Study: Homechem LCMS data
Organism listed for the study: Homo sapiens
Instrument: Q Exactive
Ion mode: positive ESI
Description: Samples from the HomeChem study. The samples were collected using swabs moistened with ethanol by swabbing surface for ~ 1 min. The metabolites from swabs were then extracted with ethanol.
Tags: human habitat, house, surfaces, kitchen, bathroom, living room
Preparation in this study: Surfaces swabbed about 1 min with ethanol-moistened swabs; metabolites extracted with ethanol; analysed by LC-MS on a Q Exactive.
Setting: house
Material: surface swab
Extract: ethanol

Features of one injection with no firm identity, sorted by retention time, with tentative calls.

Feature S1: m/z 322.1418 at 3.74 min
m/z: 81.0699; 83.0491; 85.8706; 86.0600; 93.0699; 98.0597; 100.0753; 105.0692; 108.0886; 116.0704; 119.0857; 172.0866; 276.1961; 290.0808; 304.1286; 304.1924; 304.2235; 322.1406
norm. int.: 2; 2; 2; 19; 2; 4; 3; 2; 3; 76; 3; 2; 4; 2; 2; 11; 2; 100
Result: Low-mass fragments fit 116.0704 C5H10NO2+, 98.0597 C5H8NO+, 86.0600 C4H8NO+. Tentative formulas, best first: C12H24N3O5S+ 0.38. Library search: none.

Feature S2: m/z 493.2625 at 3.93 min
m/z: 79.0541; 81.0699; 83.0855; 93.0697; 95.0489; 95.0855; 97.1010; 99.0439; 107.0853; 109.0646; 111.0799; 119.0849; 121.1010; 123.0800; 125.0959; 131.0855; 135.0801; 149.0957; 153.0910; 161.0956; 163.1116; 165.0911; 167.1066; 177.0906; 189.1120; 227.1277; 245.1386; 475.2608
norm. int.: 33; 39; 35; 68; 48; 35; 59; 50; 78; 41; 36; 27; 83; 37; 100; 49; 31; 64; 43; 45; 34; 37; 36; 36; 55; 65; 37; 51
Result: Likely formula C23H40O11 ([M+H]+, ion C23H41O11+).
Peak formulas, by exact mass: m/z 245.1386 C12H21O5+ | m/z 227.1277 C12H19O4+ | m/z 189.1120 C9H17O4+ | m/z 177.0906 C11H13O2+ | m/z 167.1066 C10H15O2+ | m/z 165.0911 C10H13O2+ | m/z 163.1116 C11H15O+ | m/z 161.0956 C11H13O+ | m/z 153.0910 C9H13O2+ | m/z 149.0957 C10H13O+ | m/z 135.0801 C9H11O+ | m/z 131.0855 C10H11+ | m/z 125.0959 C8H13O+ | m/z 123.0800 C8H11O+ | m/z 121.1010 C9H13+ | m/z 119.0849 C9H11+ | m/z 111.0799 C7H11O+ | m/z 109.0646 C7H9O+ | m/z 107.0853 C8H11+ | m/z 99.0439 C5H7O2+ | m/z 97.1010 C7H13+ | m/z 95.0855 C7H11+ | m/z 95.0489 C6H7O+ | m/z 93.0697 C7H9+ | m/z 83.0855 C6H11+ | m/z 81.0699 C6H9+ | m/z 79.0541 C6H7+

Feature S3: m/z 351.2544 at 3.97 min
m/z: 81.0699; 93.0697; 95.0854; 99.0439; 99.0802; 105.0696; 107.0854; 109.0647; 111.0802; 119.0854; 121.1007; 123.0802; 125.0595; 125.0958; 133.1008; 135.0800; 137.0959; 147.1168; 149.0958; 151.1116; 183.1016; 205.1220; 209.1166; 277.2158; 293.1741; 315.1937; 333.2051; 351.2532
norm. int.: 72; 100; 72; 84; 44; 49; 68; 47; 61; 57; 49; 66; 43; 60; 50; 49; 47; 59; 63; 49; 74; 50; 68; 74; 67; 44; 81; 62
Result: Tentative composition C21H35O4+.
Peak formulas, by exact mass: m/z 351.2532 C21H35O4+ (precursor) | m/z 293.1741 C17H25O4+ (loss of C4H10) | m/z 277.2158 C18H29O2+ (loss of C3H6O2) | m/z 209.1166 C12H17O3+ | m/z 205.1220 C13H17O2+ | m/z 183.1016 C10H15O3+ | m/z 151.1116 C10H15O+ | m/z 149.0958 C10H13O+ | m/z 147.1168 C11H15+ | m/z 137.0959 C9H13O+ | m/z 135.0800 C9H11O+ | m/z 133.1008 C10H13+ | m/z 125.0958 C8H13O+ | m/z 125.0595 C7H9O2+ | m/z 123.0802 C8H11O+ | m/z 121.1007 C9H13+ | m/z 119.0854 C9H11+ | m/z 111.0802 C7H11O+ | m/z 109.0647 C7H9O+ | m/z 107.0854 C8H11+ | m/z 105.0696 C8H9+ | m/z 99.0802 C6H11O+ | m/z 99.0439 C5H7O2+ | m/z 95.0854 C7H11+ | m/z 93.0697 C7H9+ | m/z 81.0699 C6H9+

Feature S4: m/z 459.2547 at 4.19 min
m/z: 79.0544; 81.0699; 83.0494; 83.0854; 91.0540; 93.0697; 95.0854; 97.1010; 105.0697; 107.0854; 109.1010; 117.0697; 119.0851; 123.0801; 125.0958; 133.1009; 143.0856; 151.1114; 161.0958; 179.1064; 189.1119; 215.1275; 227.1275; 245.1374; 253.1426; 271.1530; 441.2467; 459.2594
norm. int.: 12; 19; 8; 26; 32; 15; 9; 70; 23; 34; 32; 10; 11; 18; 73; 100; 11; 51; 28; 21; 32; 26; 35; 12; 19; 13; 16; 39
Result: Low-mass fragments fit 151.1114 C10H15O+, 143.0856 C11H11+, 133.1009 C10H13+, 125.0958 C8H13O+, 123.0801 C8H11O+, 119.0851 C9H11+, 117.0697 C9H9+, 109.1010 C8H13+, 107.0854 C8H11+, 105.0697 C8H9+, 97.1010 C7H13+, 95.0854 C7H11+, 93.0697 C7H9+, 91.0540 C7H7+, 83.0854 C6H11+, 83.0494 C5H7O+, 81.0699 C6H9+, 79.0544 C6H7+. Tentative formulas, best first: C27H39O4S+ 0.41. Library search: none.

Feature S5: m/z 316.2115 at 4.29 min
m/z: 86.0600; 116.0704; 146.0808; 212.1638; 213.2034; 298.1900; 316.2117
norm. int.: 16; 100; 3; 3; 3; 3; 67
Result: Tentative composition C16H30NO5+.
Peak formulas, by exact mass: m/z 316.2117 C16H30NO5+ (precursor) | m/z 116.0704 C5H10NO2+ | m/z 86.0600 C4H8NO+

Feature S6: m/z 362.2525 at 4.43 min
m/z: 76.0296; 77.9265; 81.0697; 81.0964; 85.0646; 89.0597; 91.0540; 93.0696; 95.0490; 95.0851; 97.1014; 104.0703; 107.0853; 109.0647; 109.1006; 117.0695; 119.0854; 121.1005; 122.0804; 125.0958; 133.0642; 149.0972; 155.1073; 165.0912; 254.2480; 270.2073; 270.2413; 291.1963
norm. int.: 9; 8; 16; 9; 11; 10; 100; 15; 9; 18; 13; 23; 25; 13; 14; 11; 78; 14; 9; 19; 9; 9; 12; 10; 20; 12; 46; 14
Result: Tentative composition C18H36NO6+. Another ion of the same compound would help confirm this.
Peak formulas, by exact mass: m/z 254.2480 C16H32NO+ | m/z 165.0912 C10H13O2+ | m/z 155.1073 C9H15O2+ | m/z 133.0642 C9H9O+ | m/z 125.0958 C8H13O+ | m/z 122.0804 C4H12NO3+ | m/z 121.1005 C9H13+ | m/z 119.0854 C9H11+ | m/z 117.0695 C9H9+ | m/z 109.1006 C8H13+ | m/z 109.0647 C7H9O+ | m/z 107.0853 C8H11+ | m/z 104.0703 C4H10NO2+ | m/z 97.1014 C7H13+ | m/z 95.0851 C7H11+ | m/z 95.0490 C6H7O+ | m/z 93.0696 C7H9+ | m/z 91.0540 C7H7+ | m/z 89.0597 C4H9O2+ | m/z 85.0646 C5H9O+ | m/z 81.0697 C6H9+

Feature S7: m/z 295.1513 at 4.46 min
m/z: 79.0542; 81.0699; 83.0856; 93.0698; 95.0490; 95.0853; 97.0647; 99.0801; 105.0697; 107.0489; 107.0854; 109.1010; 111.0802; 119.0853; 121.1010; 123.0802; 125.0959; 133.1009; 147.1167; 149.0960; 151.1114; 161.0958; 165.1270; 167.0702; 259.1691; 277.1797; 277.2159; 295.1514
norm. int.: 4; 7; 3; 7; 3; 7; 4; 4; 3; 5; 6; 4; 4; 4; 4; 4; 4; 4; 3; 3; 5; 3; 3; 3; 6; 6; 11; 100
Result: Ion formula C14H24NaO5+; adduct and structure open. Another ion of the same compound would help confirm this.
Peak formulas, by exact mass: m/z 295.1514 C14H24NaO5+ (precursor) | m/z 167.0702 C9H11O3+ | m/z 165.1270 C11H17O+ | m/z 161.0958 C11H13O+ | m/z 151.1114 C10H15O+ | m/z 149.0960 C10H13O+ | m/z 147.1167 C11H15+ | m/z 133.1009 C10H13+ | m/z 125.0959 C8H13O+ | m/z 123.0802 C8H11O+ | m/z 121.1010 C9H13+ | m/z 119.0853 C9H11+ | m/z 111.0802 C7H11O+ | m/z 109.1010 C8H13+ | m/z 107.0854 C8H11+ | m/z 107.0489 C7H7O+ | m/z 105.0697 C8H9+ | m/z 99.0801 C6H11O+ | m/z 97.0647 C6H9O+ | m/z 95.0853 C7H11+ | m/z 95.0490 C6H7O+ | m/z 93.0698 C7H9+ | m/z 83.0856 C6H11+ | m/z 81.0699 C6H9+ | m/z 79.0542 C6H7+

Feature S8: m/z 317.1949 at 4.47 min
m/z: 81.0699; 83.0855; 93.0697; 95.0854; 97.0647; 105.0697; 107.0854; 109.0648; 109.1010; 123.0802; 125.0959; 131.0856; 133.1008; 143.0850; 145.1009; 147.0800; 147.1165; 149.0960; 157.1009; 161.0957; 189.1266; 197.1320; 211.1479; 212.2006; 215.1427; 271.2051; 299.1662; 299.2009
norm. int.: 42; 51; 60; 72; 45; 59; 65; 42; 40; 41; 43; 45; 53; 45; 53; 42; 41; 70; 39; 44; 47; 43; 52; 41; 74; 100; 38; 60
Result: Tentative composition C16H29O6+. A better scan would help confirm this.
Peak formulas, by exact mass: m/z 215.1427 C15H19O+ | m/z 197.1320 C15H17+ | m/z 189.1266 C13H17O+ | m/z 161.0957 C11H13O+ | m/z 157.1009 C12H13+ | m/z 149.0960 C10H13O+ | m/z 147.1165 C11H15+ | m/z 147.0800 C10H11O+ | m/z 145.1009 C11H13+ | m/z 143.0850 C11H11+ | m/z 133.1008 C10H13+ | m/z 131.0856 C10H11+ | m/z 125.0959 C8H13O+ | m/z 123.0802 C8H11O+ | m/z 109.1010 C8H13+ | m/z 109.0648 C7H9O+ | m/z 107.0854 C8H11+ | m/z 105.0697 C8H9+ | m/z 97.0647 C6H9O+ | m/z 95.0854 C7H11+ | m/z 93.0697 C7H9+ | m/z 83.0855 C6H11+ | m/z 81.0699 C6H9+
